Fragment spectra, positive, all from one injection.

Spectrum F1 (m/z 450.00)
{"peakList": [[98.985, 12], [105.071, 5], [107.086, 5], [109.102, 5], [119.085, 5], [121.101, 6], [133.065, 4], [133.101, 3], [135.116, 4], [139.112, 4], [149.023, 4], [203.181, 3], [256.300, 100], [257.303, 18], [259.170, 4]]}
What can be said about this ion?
By mass alone: 119.085 C9H11+, 107.086 C8H11+. Observed at 634 s.

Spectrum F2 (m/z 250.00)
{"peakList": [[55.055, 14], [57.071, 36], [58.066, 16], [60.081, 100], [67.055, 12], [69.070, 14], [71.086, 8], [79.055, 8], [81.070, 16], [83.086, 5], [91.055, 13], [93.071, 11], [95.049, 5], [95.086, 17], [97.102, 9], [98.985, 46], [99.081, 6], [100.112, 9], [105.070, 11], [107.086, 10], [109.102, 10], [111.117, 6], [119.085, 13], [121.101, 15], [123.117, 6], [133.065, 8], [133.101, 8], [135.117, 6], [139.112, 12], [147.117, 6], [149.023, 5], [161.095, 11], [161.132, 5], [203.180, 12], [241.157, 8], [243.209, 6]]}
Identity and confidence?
No confident match or formula. Observed at 634 s.

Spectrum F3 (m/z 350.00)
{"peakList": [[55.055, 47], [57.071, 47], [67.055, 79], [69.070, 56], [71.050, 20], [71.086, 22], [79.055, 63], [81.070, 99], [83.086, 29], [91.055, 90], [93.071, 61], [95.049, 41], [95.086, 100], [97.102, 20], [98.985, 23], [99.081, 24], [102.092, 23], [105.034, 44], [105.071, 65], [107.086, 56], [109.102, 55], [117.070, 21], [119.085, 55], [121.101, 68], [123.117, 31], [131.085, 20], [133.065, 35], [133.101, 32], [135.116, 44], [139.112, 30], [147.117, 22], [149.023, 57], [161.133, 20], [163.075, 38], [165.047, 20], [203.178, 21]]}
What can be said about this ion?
By mass alone: 139.112 C9H15O+, 123.117 C9H15+, 119.085 C9H11+, 117.070 C9H9+, 109.102 C8H13+, 107.086 C8H11+, 95.049 C6H7O+, 91.055 C7H7+, 83.086 C6H11+, 81.070 C6H9+. Often a marker: 91.055 (benzyl or tropylium); isomers are possible. Observed at 634 s.

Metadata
Study organism: Water
Preparation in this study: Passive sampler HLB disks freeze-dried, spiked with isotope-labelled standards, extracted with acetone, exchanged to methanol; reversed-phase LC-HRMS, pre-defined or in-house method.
Material: drinking water passive sampler extract
Method: in-house method, reversed-phase LC-HRMS
